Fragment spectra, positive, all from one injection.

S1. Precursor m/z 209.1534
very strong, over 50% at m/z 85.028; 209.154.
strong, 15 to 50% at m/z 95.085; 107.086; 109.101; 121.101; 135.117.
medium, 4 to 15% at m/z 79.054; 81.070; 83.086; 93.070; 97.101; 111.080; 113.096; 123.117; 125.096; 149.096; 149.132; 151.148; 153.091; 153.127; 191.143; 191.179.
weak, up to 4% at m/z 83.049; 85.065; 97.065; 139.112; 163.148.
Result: Ion formula C13H21O2+; adduct and structure open. A better scan would help confirm this. (p = 0.98). Elutes at 5.7 min.
Fragment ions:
  79.054 C6H7+
  81.070 C6H9+
  83.086 C6H11+
  85.028 C4H5O2+
  85.065 C5H9O+
  93.070 C7H9+
  95.085 C7H11+
  97.065 C6H9O+
  97.101 C7H13+
  107.086 C8H11+
  109.101 C8H13+
  111.080 C7H11O+
  113.096 C7H13O+
  121.101 C9H13+
  123.117 C9H15+
  125.096 C8H13O+
  135.117 C10H15+
  139.112 C9H15O+
  149.096 C10H13O+
  149.132 C11H17+
  151.148 C11H19+
  153.091 C9H13O2+
  153.127 C10H17O+
  163.148 C12H19+
  191.143 C13H19O+
  209.154 precursor

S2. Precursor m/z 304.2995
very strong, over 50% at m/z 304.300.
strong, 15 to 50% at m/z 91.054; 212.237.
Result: Benzododecinium, CCCCCCCCCCCC[N+](C)(C)Cc1ccccc1 or a close isomer (C21H38N, [M]+). Likely class: Benzene and substituted derivatives. (p = 0.97). Elutes at 5.8 min.
Possible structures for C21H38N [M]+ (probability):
  97% Benzododecinium, CCCCCCCCCCCC[N+](C)(C)Cc1ccccc1
  3% something else
Fragment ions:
  91.054 C7H7+
  212.237 C14H30N+
  304.300 precursor

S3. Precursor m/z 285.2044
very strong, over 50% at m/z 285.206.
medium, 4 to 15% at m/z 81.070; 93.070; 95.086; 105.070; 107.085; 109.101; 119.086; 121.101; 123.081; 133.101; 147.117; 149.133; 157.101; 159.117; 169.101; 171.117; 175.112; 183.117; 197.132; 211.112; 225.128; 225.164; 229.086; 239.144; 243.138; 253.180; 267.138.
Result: Tentative composition C16H29O4+. A better scan would help confirm this. (p = 0.71). Elutes at 5.6 min.
Fragment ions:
  81.070 C6H9+
  93.070 C7H9+
  95.086 C7H11+
  105.070 C8H9+
  107.085 C8H11+
  109.101 C8H13+
  119.086 C9H11+
  121.101 C9H13+
  123.081 C8H11O+
  133.101 C10H13+
  147.117 C11H15+
  149.133 C11H17+
  169.101 C13H13+
  171.117 C13H15+
  183.117 C14H15+
  197.132 C15H17+
  253.180 C15H25O3+
  285.206 precursor

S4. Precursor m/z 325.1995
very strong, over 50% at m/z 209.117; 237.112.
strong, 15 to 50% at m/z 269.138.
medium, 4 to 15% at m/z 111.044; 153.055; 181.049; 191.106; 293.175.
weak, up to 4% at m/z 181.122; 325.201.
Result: Likely formula C18H28O5 ([M+H]+, ion C18H29O5+). (p = 0.84). Elutes at 5.8 min.
Fragment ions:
  111.044 C6H7O2+
  153.055 C8H9O3+
  181.049 C9H9O4+
  191.106 C12H15O2+
  209.117 C12H17O3+
  237.112 C13H17O4+
  269.138 C14H21O5+
  293.175 C17H25O4+
  325.201 precursor

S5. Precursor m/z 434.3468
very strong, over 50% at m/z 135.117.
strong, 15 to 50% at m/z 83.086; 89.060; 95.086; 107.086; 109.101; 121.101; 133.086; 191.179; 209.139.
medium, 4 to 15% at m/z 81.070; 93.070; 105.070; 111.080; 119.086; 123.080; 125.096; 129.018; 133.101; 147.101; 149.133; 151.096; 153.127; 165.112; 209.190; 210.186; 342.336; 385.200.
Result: Likely formula C23H44O6 ([M+NH4]+, ion C23H48NO6+). (p = 0.80). Elutes at 5.8 min.
Fragment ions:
  81.070 C6H9+
  83.086 C6H11+
  93.070 C7H9+
  95.086 C7H11+
  105.070 C8H9+
  107.086 C8H11+
  109.101 C8H13+
  111.080 C7H11O+
  119.086 C9H11+
  121.101 C9H13+
  123.080 C8H11O+
  125.096 C8H13O+
  129.018 C5H5O4+
  133.101 C10H13+
  135.117 C10H15+
  147.101 C7H15O3+
  149.133 C11H17+
  151.096 C6H15O4+
  153.127 C10H17O+
  165.112 C7H17O4+
  191.179 C14H23+
  209.139 C9H21O5+
  209.190 C14H25O+
  210.186 C13H24NO+
  342.336 C21H44NO2+

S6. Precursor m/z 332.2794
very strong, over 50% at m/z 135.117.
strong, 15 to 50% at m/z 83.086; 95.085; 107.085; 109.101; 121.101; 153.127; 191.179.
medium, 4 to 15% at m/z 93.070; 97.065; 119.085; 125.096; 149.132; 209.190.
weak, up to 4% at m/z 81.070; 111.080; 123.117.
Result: Likely formula C18H34O4 ([M+NH4]+, ion C18H38NO4+). (p = 0.89). Elutes at 5.7 min.
Possible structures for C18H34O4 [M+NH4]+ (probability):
  29% CC(C)CC(C)(C#CC(C)(CC(C)C)OCCO)OCCO
  71% something else
Fragment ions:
  83.086 C6H11+
  93.070 C7H9+
  95.085 C7H11+
  97.065 C6H9O+
  107.085 C8H11+
  109.101 C8H13+
  119.085 C9H11+
  121.101 C9H13+
  125.096 C8H13O+
  135.117 C10H15+
  149.132 C11H17+
  153.127 C10H17O+

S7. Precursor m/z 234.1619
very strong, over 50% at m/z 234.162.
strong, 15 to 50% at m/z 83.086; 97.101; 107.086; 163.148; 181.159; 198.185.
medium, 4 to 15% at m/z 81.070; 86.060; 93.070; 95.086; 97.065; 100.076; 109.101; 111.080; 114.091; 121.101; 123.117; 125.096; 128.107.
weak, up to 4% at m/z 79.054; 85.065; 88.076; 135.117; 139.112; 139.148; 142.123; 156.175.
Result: Tentatively 12-chlorododecanamide, NC(=O)CCCCCCCCCCCCl or a related isomer (C12H24ClNO, [M+H]+). (p = 0.68). Elutes at 5.7 min.
Possible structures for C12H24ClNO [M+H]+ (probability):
  68% 12-chlorododecanamide, NC(=O)CCCCCCCCCCCCl
  32% something else
Fragment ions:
  79.054 C6H7+
  81.070 C6H9+
  83.086 C6H11+
  85.065 C5H9O+
  86.060 C4H8NO+
  88.076 C4H10NO+
  93.070 C7H9+
  95.086 C7H11+
  97.065 C6H9O+
  97.101 C7H13+
  100.076 C5H10NO+
  107.086 C8H11+
  109.101 C8H13+
  111.080 C7H11O+
  114.091 C6H12NO+
  121.101 C9H13+
  123.117 C9H15+
  125.096 C8H13O+
  128.107 C7H14NO+
  139.148 C10H19+
  142.123 C8H16NO+
  156.175 C10H22N+
  198.185 C12H24NO+
  234.162 precursor

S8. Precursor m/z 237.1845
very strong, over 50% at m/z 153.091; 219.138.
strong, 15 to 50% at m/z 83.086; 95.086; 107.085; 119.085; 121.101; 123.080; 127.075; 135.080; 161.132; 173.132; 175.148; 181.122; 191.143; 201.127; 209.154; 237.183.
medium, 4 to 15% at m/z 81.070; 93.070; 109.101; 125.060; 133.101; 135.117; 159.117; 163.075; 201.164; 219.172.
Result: Likely formula C15H24O2 ([M+H]+, ion C15H25O2+). (p = 0.83). Elutes at 5.8 min.
Fragment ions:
  81.070 C6H9+
  83.086 C6H11+
  93.070 C7H9+
  95.086 C7H11+
  107.085 C8H11+
  109.101 C8H13+
  119.085 C9H11+
  121.101 C9H13+
  123.080 C8H11O+
  125.060 C7H9O2+
  127.075 C7H11O2+
  133.101 C10H13+
  135.080 C9H11O+
  135.117 C10H15+
  153.091 C9H13O2+
  159.117 C12H15+
  161.132 C12H17+
  173.132 C13H17+
  175.148 C13H19+
  181.122 C11H17O2+
  191.143 C13H19O+
  201.164 C15H21+
  209.154 C13H21O2+
  237.183 precursor

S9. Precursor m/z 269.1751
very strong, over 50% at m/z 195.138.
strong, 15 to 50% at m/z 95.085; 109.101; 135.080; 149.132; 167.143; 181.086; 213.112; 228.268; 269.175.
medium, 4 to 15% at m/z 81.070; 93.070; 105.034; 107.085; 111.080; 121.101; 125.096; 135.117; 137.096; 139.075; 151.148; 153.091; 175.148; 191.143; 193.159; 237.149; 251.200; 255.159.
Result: Likely formula C15H24O4 ([M+H]+, ion C15H25O4+). (p = 0.89). Elutes at 5.7 min.
Fragment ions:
  81.070 C6H9+
  93.070 C7H9+
  95.085 C7H11+
  105.034 C7H5O+
  107.085 C8H11+
  109.101 C8H13+
  111.080 C7H11O+
  121.101 C9H13+
  125.096 C8H13O+
  135.080 C9H11O+
  135.117 C10H15+
  137.096 C9H13O+
  139.075 C8H11O2+
  149.132 C11H17+
  151.148 C11H19+
  153.091 C9H13O2+
  167.143 C11H19O+
  175.148 C13H19+
  181.086 C10H13O3+
  191.143 C13H19O+
  193.159 C13H21O+
  195.138 C12H19O2+
  213.112 C11H17O4+
  237.149 C14H21O3+
  255.159 C14H23O4+
  269.175 precursor

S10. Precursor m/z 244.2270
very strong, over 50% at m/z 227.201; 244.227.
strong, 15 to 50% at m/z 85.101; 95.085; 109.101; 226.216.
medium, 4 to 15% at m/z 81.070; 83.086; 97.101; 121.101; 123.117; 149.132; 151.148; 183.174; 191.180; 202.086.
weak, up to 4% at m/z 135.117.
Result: Tentatively N-lauroylethanolamine, CCCCCCCCCCCC(=O)NCCO or a related isomer (C14H29NO2, [M+H]+). Likely class: Organonitrogen compounds. (p = 0.51). Elutes at 5.7 min.
Possible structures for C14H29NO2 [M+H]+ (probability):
  51% N-lauroylethanolamine, CCCCCCCCCCCC(=O)NCCO
  11% N-(3-hydroxypropyl)undecanamide, CCCCCCCCCCC(=O)NCCCO
  5% 2-aminoethyl dodecanoate, CCCCCCCCCCCC(=O)OCCN
  33% something else
Fragment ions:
  81.070 C6H9+
  83.086 C6H11+
  85.101 C6H13+
  95.085 C7H11+
  97.101 C7H13+
  109.101 C8H13+
  121.101 C9H13+
  123.117 C9H15+
  149.132 C11H17+
  151.148 C11H19+
  183.174 C12H23O+
  191.180 C14H23+
  226.216 C14H28NO+
  227.201 C14H27O2+
  244.227 precursor

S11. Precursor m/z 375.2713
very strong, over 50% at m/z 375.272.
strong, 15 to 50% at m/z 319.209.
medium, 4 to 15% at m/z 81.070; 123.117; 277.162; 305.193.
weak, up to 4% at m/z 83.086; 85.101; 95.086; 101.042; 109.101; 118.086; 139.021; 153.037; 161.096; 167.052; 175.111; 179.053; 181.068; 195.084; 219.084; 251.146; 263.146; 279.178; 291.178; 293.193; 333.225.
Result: Neutral losses: C3H6 to 333.225, C4H8 to 319.209. Fragments with one fitting formula: 123.117 C9H15+, 118.086 C5H12NO2+, 95.086 C7H11+, 85.101 C6H13+, 83.086 C6H11+, 81.070 C6H9+. Formula candidates: C24H39OS+ (97% of fragment height). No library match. Elutes at 5.7 min.

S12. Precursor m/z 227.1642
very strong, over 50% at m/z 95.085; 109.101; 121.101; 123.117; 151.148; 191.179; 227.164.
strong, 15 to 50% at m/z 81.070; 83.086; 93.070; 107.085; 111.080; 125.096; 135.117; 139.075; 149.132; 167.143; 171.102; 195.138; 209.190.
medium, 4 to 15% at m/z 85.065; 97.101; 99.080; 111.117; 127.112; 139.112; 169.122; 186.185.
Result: Likely formula C13H22O3 ([M+H]+, ion C13H23O3+). (p = 0.82). Elutes at 5.7 min.
Fragment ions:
  81.070 C6H9+
  83.086 C6H11+
  85.065 C5H9O+
  93.070 C7H9+
  95.085 C7H11+
  97.101 C7H13+
  99.080 C6H11O+
  107.085 C8H11+
  109.101 C8H13+
  111.080 C7H11O+
  111.117 C8H15+
  121.101 C9H13+
  123.117 C9H15+
  125.096 C8H13O+
  127.112 C8H15O+
  135.117 C10H15+
  139.075 C8H11O2+
  139.112 C9H15O+
  149.132 C11H17+
  151.148 C11H19+
  167.143 C11H19O+
  169.122 C10H17O2+
  171.102 C9H15O3+
  195.138 C12H19O2+
  227.164 precursor

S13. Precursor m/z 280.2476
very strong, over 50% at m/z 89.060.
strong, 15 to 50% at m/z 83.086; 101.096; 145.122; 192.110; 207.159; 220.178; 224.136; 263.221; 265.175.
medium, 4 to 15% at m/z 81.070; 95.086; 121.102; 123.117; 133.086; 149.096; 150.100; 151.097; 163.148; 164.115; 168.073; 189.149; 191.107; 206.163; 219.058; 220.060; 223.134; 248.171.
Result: Tentative composition C14H34NO4+. (p = 0.62). Elutes at 5.8 min.
Fragment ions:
  81.070 C6H9+
  83.086 C6H11+
  95.086 C7H11+
  101.096 C6H13O+
  121.102 C9H13+
  123.117 C9H15+
  145.122 C8H17O2+
  151.097 C6H15O4+
  163.148 C12H19+
  207.159 C10H23O4+
  263.221 C14H31O4+

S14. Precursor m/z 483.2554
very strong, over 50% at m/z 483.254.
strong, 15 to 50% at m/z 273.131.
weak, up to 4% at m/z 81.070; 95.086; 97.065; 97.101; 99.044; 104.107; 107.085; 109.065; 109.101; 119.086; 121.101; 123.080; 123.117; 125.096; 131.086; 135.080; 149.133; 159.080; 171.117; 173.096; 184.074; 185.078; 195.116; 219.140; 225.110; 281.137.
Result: Tentative composition C23H40NaO9+. This ion alone may not settle the call. (p = 0.58). Elutes at 5.8 min.
Fragment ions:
  81.070 C6H9+
  95.086 C7H11+
  97.065 C6H9O+
  97.101 C7H13+
  99.044 C5H7O2+
  107.085 C8H11+
  109.065 C7H9O+
  109.101 C8H13+
  119.086 C9H11+
  121.101 C9H13+
  123.080 C8H11O+
  123.117 C9H15+
  125.096 C8H13O+
  131.086 C10H11+
  135.080 C9H11O+
  149.133 C11H17+
  159.080 C11H11O+
  171.117 C13H15+
  173.096 C12H13O+
  184.074 C9H12O4+•
  185.078 C7H14NaO4+
  195.116 C15H15+
  225.110 C10H18NaO4+
  273.131 C11H22NaO6+
  281.137 C15H21O5+
  483.254 precursor

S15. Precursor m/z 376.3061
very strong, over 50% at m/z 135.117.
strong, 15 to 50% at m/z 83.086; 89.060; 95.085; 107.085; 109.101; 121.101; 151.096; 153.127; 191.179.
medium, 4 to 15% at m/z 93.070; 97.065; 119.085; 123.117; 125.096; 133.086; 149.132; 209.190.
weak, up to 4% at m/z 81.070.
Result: Likely formula C20H38O5 ([M+NH4]+, ion C20H42NO5+). (p = 0.89). Elutes at 5.7 min.
Fragment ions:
  83.086 C6H11+
  93.070 C7H9+
  95.085 C7H11+
  97.065 C6H9O+
  107.085 C8H11+
  109.101 C8H13+
  119.085 C9H11+
  121.101 C9H13+
  123.117 C9H15+
  125.096 C8H13O+
  135.117 C10H15+
  149.132 C11H17+
  151.096 C6H15O4+
  153.127 C10H17O+
  191.179 C14H23+

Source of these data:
Source given for the study: environmental samples
MS platform: Q Exactive
Method: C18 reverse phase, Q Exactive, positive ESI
Extract: solid phase extraction (PPL), methanol
Material: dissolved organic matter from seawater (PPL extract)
Data set: Lab ETNP 2017 and 2018
Keywords: DOM, marine metabolomes
Repository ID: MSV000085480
